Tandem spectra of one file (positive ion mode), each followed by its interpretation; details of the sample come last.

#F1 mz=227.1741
83.0837 [2]
99.9773 [3]
100.1113 [33] C6H14N+ (loss of C6H9NO2)
101.1136 [1]
151.0700 [5]
180.9292 [1]
200.8874 [1]
200.9375 [1]
201.9780 [1]
203.0740 [1]
205.0295 [1]
208.9170 [1]
209.0495 [1]
209.1636 [7] C12H21N2O+ (loss of H2O)
210.1677 [2]
214.9032 [1]
216.9391 [1]
227.1744 [100] C12H23N2O2+ precursor
Identity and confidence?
Likely formula C12H22N2O2 ([M+H]+, ion C12H23N2O2+). This scan alone may not settle the call. RT 0.3 min.
Ranked candidates for C12H22N2O2 [M+H]+: 1,8-diazacyclotetradecane-2,7-dione, O=C1CCCCC(=O)NCCCCCCN1, p=0.39 | other, p=0.61

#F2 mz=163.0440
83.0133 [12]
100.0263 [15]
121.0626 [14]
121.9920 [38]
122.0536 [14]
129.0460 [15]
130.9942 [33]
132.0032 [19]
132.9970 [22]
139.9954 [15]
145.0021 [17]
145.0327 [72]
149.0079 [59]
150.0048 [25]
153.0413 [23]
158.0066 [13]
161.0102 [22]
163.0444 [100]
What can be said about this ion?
Mass differences fit H2O to 145.0327. No formula scored well. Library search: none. RT 0.4 min.

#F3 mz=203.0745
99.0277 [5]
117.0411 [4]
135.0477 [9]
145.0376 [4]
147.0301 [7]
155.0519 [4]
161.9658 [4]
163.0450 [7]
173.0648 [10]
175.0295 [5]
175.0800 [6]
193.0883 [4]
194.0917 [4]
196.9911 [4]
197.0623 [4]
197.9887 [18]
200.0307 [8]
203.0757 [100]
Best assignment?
Mass differences fit CO to 175.0800. No formula scored well. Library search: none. RT 0.4 min.

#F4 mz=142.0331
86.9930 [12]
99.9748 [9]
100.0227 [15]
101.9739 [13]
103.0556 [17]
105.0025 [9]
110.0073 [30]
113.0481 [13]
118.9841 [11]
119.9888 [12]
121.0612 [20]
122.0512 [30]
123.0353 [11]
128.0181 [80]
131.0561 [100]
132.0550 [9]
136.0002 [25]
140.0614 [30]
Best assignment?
Mass differences fit CH4O to 110.0073, C2H2O to 100.0227. No formula scored well. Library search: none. RT 0.4 min.

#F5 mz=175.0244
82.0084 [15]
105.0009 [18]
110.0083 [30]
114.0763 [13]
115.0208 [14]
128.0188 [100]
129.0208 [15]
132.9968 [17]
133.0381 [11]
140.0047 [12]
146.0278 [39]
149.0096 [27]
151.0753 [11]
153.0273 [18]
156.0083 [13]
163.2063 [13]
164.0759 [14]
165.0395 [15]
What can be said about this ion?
No formula scored well. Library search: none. RT 0.4 min.

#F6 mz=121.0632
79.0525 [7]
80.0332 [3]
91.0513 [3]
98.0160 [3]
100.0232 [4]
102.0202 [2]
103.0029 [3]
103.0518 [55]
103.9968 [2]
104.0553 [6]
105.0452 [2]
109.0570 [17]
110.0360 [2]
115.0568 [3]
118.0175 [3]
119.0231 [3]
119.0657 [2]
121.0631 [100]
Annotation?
Mass differences fit H2O to 103.0518, C2H2O to 79.0525. No formula scored well. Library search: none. RT 0.4 min.

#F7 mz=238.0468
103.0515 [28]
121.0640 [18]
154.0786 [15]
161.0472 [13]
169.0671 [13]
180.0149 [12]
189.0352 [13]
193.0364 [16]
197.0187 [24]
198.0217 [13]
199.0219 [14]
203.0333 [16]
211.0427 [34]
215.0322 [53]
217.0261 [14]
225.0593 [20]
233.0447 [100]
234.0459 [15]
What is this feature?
No formula scored well. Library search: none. RT 0.4 min.

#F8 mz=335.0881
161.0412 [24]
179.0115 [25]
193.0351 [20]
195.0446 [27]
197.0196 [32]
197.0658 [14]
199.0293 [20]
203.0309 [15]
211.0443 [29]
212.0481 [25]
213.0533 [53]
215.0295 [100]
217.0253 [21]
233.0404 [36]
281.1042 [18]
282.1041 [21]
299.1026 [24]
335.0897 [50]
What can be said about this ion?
Tentative composition C18H16NaO5+. RT 0.4 min.

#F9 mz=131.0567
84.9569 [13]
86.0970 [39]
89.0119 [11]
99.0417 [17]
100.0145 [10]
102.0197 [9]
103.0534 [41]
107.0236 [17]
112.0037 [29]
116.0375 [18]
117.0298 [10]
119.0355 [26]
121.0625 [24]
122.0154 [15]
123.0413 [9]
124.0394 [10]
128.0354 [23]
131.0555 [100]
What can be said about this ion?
Mass differences fit CH5N to 100.0145. No formula scored well. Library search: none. RT 0.5 min.

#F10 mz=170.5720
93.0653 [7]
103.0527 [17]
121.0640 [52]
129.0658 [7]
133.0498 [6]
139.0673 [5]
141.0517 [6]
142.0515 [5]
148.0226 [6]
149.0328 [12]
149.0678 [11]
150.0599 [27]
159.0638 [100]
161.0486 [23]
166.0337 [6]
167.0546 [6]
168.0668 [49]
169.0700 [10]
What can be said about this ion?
No formula scored well. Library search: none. RT 0.5 min.

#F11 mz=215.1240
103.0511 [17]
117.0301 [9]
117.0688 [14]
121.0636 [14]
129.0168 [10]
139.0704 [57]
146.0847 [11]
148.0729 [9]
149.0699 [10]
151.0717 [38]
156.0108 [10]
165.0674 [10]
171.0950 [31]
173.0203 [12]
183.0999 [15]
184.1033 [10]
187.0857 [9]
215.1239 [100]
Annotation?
Tentative composition C7H15N6O2+. The call may need more than this one scan. RT 0.7 min.

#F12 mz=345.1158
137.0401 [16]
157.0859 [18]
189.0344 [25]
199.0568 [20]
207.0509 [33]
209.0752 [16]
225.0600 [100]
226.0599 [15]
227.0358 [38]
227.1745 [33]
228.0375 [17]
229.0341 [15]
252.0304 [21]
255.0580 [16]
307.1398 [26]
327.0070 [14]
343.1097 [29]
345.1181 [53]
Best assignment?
Mass differences fit C6H10O4 to 199.0568. No formula scored well. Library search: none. RT 0.7 min.

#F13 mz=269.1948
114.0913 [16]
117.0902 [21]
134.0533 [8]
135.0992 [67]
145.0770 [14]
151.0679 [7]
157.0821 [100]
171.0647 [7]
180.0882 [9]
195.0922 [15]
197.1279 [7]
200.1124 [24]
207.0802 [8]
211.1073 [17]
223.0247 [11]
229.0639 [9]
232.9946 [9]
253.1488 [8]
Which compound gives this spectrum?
The ion at 135.0992 would be the monomer if this is a proton-bound dimer. No formula scored well. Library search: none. RT 1.0 min.

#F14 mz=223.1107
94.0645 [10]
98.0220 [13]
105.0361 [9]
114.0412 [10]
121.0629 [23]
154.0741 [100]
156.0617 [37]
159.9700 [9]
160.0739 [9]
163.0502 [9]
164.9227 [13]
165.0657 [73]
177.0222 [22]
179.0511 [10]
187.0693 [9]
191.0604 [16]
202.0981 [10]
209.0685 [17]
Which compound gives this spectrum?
No formula scored well. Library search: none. RT 1.0 min.

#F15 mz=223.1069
87.0262 [10]
117.0705 [8]
121.0421 [10]
121.0562 [11]
125.0559 [9]
127.0403 [12] C9H5N+•
154.0731 [100] C7H10N2O2+•
156.0647 [32] C7H10NO3+ (loss of C4H5N)
158.0540 [10]
165.0669 [37]
191.0662 [11]
192.0591 [8]
193.1055 [18]
202.0564 [10]
205.0612 [9]
205.0990 [14]
213.0558 [8]
223.1079 [21] C11H15N2O3+ precursor
Annotation?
Likely formula C11H14N2O3 ([M+H]+, ion C11H15N2O3+). RT 1.1 min.

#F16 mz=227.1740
83.0849 [1] C6H11+ (loss of C6H12N2O2)
100.1106 [17] C6H14N+ (loss of C6H9NO2)
121.0621 [2]
140.0395 [1]
147.0595 [1]
149.0418 [1]
158.0479 [2]
159.0109 [1]
167.0553 [3]
168.0565 [1]
176.0573 [2]
177.0195 [1]
195.0350 [1]
209.1616 [7]
210.1656 [1]
227.1740 [100] C12H23N2O2+ precursor
Annotation?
Likely formula C12H22N2O2 ([M+H]+, ion C12H23N2O2+). This scan alone may not settle the call. RT 1.1 min.
Ranked candidates for C12H22N2O2 [M+H]+: 1,8-diazacyclotetradecane-2,7-dione, O=C1CCCCC(=O)NCCCCCCN1, p=0.39 | other, p=0.61

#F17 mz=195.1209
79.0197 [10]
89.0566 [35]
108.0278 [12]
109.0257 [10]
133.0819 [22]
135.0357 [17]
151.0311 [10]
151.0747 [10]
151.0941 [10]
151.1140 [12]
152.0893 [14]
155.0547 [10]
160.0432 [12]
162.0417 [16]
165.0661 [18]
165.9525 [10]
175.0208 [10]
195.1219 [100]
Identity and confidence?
No formula scored well. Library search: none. RT 1.2 min.

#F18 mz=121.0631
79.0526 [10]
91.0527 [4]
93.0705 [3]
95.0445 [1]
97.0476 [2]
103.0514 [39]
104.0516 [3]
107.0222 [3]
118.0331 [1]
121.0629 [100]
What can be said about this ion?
Mass differences fit H2O to 103.0514, C2H2O to 79.0526. No formula scored well. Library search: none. RT 1.2 min.

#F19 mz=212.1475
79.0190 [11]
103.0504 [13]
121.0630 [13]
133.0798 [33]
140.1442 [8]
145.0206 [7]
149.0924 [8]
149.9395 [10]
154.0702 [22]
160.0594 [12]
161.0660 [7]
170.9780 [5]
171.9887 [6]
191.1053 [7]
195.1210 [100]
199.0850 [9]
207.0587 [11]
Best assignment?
Mass differences fit NH3 to 195.1210. No formula scored well. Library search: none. RT 1.2 min.

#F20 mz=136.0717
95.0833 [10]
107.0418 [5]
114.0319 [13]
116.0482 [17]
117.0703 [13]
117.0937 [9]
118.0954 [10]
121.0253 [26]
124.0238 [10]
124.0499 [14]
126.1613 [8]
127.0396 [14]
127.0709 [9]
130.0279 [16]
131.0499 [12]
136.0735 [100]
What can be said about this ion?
No formula scored well. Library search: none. RT 1.6 min.

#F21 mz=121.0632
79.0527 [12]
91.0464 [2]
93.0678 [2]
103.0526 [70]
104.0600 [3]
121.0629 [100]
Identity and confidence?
Mass differences fit H2O to 103.0526, C2H2O to 79.0527. No formula scored well. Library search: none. RT 1.6 min.

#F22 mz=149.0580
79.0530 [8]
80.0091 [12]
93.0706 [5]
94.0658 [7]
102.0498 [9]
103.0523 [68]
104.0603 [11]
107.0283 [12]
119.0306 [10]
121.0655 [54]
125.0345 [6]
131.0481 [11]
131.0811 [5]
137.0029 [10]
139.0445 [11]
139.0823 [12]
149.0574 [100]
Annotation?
Mass differences fit CH2O2 to 103.0523. Low-mass fragments fit 79.0530 C6H7+. No formula scored well. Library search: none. RT 1.7 min.

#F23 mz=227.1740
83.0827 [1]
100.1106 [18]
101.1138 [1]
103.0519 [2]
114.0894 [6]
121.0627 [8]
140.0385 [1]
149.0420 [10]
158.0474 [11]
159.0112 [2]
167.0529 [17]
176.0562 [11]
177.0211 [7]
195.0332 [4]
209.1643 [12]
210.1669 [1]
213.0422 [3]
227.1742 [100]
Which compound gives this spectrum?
Ion formula C12H23N2O2+; adduct and structure open. This scan alone may not settle the call. RT 1.7 min.

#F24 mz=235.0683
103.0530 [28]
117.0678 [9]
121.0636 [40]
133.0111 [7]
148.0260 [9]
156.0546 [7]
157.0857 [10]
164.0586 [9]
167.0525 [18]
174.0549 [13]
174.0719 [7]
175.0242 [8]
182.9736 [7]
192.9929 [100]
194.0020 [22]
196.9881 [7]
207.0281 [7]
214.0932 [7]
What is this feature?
Low-mass fragments fit 156.0546 C9H6N3+, 103.0530 C8H7+. No formula scored well. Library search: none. RT 1.7 min.

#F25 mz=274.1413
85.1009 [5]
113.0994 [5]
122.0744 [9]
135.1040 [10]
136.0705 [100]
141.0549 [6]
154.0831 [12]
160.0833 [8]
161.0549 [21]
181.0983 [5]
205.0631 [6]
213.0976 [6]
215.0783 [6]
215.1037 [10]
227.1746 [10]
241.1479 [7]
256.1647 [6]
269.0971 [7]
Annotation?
Low-mass fragments fit 85.1009 C6H13+. No formula scored well. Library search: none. RT 1.7 min.

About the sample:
Organism listed for the study: Sediment community
Mass spectrometer: maXis
Study design: Standards and controls accompanying a study of the metabolome of Belizean sediment. The runs include pure compound standards, a resin blank and sediment extracts made with different solvents.
Sample metadata: method: maXis; material: sediment extract; extract: ethyl acetate
Study: Standards and Controls Relating to Belizean Sediment Metabolome Analysis
Keywords: Sediment metabolome
